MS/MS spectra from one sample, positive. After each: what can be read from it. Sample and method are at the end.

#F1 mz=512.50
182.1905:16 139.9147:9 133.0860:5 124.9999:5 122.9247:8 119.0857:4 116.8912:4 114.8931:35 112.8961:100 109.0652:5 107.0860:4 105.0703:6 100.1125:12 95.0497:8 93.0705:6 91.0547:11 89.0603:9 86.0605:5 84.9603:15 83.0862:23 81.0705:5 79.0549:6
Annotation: Likely inorganic or metal-containing ion. This scan alone may not settle the call. Confidence 0.78. RT = 4.3 min

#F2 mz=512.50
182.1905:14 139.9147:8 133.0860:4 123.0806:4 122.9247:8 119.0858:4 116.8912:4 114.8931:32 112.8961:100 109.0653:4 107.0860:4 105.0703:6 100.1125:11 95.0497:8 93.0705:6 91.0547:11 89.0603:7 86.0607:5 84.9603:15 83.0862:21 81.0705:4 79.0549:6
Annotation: Likely inorganic or metal-containing ion. This scan alone may not settle the call. Confidence 0.78. RT = 4.2 min

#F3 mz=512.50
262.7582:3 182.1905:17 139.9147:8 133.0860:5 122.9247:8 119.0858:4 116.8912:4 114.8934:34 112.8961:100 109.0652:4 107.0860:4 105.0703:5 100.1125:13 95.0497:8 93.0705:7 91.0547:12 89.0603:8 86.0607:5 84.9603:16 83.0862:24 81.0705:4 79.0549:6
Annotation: Likely inorganic or metal-containing ion. This scan alone may not settle the call. Confidence 0.78. RT = 4.3 min

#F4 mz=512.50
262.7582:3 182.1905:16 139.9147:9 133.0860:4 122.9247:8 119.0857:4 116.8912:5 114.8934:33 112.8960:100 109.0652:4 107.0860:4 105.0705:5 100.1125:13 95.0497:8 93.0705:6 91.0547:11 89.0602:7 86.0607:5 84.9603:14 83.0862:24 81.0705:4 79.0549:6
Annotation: Likely inorganic or metal-containing ion. This scan alone may not settle the call. Confidence 0.78. RT = 4.3 min

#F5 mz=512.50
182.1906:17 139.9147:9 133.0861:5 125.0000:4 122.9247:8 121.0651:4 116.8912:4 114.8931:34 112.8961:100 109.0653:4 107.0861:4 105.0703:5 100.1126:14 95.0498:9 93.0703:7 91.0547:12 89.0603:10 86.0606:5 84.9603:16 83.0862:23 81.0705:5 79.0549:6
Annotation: Likely inorganic or metal-containing ion. This scan alone may not settle the call. Confidence 0.78. RT = 4.3 min

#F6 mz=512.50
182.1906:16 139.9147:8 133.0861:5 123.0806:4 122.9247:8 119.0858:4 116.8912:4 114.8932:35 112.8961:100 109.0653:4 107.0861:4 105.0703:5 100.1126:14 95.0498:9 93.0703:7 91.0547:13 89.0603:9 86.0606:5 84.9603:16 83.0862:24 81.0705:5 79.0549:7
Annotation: Likely inorganic or metal-containing ion. This scan alone may not settle the call. Confidence 0.78. RT = 4.3 min

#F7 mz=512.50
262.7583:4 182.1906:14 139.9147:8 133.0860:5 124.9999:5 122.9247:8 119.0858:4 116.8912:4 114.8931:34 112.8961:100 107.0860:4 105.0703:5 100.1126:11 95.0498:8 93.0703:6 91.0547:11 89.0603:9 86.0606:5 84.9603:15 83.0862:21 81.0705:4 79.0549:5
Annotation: Likely inorganic or metal-containing ion. This scan alone may not settle the call. Confidence 0.78. RT = 4.2 min

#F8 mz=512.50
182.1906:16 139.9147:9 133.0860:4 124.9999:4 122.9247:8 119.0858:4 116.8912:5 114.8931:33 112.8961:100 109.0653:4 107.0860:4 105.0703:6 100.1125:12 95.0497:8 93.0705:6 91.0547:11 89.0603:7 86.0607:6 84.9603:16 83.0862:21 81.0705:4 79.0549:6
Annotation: Likely inorganic or metal-containing ion. This scan alone may not settle the call. Confidence 0.78. RT = 4.2 min

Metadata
Species named by the depositors: Water
Preparation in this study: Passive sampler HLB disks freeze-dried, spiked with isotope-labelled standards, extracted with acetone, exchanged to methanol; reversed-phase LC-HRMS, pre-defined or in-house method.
Material: drinking water passive sampler extract
Method: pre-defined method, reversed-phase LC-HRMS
